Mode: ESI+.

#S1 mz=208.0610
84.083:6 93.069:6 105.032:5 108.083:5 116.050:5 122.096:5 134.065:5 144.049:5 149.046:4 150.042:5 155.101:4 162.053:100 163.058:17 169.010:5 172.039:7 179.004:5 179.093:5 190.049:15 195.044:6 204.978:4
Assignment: Composition C10H10NO4+; not identified further. This scan alone may not settle the call. Retention 0.7 min.

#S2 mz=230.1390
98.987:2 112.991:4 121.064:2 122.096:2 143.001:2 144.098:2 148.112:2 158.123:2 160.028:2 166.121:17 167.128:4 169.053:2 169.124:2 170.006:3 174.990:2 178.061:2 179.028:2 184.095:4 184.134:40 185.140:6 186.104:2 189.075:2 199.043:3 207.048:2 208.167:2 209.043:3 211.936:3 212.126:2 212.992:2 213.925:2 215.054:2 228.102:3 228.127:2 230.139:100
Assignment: C11H20NO4+; most likely C11H19NO4 as [M+H]+. No structure assigned. Class: Carboxylic acids and derivatives. Retention 0.8 min.
Peak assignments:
230.139: C11H20NO4+ (precursor)
184.134: C10H18NO2+ loss of CH2O2
148.112: C10H14N+ loss of CH6O4
122.096: C8H12N+ loss of C3H8O4
121.064: C8H9O+ loss of C3H11NO3

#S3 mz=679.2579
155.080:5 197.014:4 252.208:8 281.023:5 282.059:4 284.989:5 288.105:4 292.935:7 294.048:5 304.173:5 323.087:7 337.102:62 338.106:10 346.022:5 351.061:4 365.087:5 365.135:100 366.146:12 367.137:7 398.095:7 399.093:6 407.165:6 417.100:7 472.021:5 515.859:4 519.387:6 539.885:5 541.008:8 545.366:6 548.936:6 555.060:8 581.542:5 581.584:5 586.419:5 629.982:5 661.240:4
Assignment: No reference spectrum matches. Tentative formulas, best first: C26H48O18P+ (77% of fragment height); C31H44NaO15+ (73% of fragment height). Retention 0.8 min.

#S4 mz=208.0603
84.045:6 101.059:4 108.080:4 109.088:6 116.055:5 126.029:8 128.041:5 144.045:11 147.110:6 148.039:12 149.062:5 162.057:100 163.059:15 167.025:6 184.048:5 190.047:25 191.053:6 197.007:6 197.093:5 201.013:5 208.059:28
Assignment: Tentative composition C10H10NO4+. This scan alone may not settle the call. Retention 0.7 min.

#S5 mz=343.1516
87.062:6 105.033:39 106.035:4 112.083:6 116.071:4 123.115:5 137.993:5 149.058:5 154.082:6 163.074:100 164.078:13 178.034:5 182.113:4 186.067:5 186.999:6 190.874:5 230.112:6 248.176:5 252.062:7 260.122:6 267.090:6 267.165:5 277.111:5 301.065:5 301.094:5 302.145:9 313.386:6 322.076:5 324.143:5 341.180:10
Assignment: [M+H]+ of C20H22O5; probably Di(propylene glycol) dibenzoate, CC(COCC(C)OC(=O)c1ccccc1)OC(=O)c1ccccc1 or a near isomer. Retention 1.0 min.
Peak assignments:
163.074: C10H11O2+ loss of C10H12O3
105.033: C7H5O+
Candidates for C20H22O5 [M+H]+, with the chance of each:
0.43 Di(propylene glycol) dibenzoate, CC(COCC(C)OC(=O)c1ccccc1)OC(=O)c1ccccc1
0.57 not listed

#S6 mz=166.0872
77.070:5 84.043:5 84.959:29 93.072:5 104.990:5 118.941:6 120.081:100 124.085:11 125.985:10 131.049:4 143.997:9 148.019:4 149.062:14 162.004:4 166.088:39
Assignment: [M+H]+ of C9H11NO2, probably Phenylalanine, NC(Cc1ccccc1)C(=O)O. Class: Carboxylic acids and derivatives. This scan alone may not settle the call. Retention 0.6 min.
Peak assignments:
166.088: C9H12NO2+ (precursor)
131.049: C9H7O+ loss of H2O + NH3
120.081: C8H10N+ phenylalanine immonium
84.043: C4H6NO+ loss of C5H6O
Candidates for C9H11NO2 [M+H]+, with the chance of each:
0.87 Phenylalanine, NC(Cc1ccccc1)C(=O)O
0.13 not listed

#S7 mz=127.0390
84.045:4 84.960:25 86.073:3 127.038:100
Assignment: Tentative composition C6H7O3+. Retention 0.6 min.

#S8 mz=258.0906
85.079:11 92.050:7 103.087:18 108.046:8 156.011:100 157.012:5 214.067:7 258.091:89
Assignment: C10H16N3O3S+; most likely C10H15N3O3S as [M+H]+. No structure assigned. Class: Benzene and substituted derivatives. Retention 0.6 min.
Peak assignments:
258.091: C10H16N3O3S+ (precursor)
156.011: C6H6NO2S+ loss of C4H10N2O
103.087: C4H11N2O+ loss of C6H5NO2S
92.050: C6H6N+ loss of C4H10N2O3S

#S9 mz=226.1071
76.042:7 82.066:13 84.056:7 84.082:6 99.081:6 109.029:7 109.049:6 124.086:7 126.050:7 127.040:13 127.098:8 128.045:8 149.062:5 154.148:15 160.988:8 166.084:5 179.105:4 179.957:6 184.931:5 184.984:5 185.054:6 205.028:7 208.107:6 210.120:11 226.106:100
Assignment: Tentative composition C11H16NO4+. This spectrum alone may not be enough to confirm it. Retention 0.7 min.

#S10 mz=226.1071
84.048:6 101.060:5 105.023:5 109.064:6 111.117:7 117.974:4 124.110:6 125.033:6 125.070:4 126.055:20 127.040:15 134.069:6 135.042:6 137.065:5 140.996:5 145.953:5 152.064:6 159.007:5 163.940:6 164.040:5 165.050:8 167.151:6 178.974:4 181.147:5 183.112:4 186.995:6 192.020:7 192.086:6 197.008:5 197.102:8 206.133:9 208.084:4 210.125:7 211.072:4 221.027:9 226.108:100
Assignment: Tentative composition C11H16NO4+. Retention 0.8 min.

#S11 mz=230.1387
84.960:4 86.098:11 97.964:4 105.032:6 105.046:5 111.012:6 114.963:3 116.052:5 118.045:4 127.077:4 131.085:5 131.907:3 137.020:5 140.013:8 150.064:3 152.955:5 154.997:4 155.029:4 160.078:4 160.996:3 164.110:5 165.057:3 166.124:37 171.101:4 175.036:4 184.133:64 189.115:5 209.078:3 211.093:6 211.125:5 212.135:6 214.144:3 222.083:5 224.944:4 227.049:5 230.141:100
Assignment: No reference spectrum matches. Formula: undetermined. Neutral losses: CH2O2 to 184.133. Retention 0.7 min.

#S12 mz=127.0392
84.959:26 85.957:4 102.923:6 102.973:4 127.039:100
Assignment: Tentative composition C6H7O3+. Retention 0.7 min.

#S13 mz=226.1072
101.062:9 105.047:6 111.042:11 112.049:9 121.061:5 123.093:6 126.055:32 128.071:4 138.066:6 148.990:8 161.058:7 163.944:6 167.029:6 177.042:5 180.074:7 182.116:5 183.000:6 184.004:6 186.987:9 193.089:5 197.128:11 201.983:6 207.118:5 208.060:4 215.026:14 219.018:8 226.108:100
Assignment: Tentative composition C11H16NO4+. Retention 0.7 min.

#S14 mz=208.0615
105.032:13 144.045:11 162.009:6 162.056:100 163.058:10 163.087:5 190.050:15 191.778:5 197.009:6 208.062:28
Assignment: C10H10NO4+; most likely C10H9NO4 as [M+H]+. No structure assigned. This scan alone may not settle the call. Retention 0.7 min.
Peak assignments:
208.062: C10H10NO4+ (precursor)
190.050: C10H8NO3+ loss of H2O
162.056: C9H8NO2+ loss of CH2O2
144.045: C9H6NO+ loss of CH2O2 + H2O

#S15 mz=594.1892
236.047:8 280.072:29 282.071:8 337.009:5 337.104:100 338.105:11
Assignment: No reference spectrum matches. Formula: undetermined. Retention 0.6 min.

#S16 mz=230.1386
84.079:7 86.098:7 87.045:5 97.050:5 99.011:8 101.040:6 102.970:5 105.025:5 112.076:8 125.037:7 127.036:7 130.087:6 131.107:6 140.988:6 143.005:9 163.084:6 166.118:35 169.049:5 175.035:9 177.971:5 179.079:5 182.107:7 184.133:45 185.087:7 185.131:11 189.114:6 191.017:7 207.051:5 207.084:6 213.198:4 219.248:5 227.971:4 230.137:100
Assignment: C11H20NO4+; most likely C11H19NO4 as [M+H]+. No structure assigned. Retention 0.7 min.

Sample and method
Sample origin: Homo sapiens
MS platform: impact
Preparation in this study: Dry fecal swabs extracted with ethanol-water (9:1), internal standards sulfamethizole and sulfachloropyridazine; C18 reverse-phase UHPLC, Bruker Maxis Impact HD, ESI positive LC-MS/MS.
Extract: ethanol-water (9:1)
Method: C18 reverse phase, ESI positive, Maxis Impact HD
Clinical group: healthy
Time: day 18
Material: feces
Data set: Malawi Legume Study
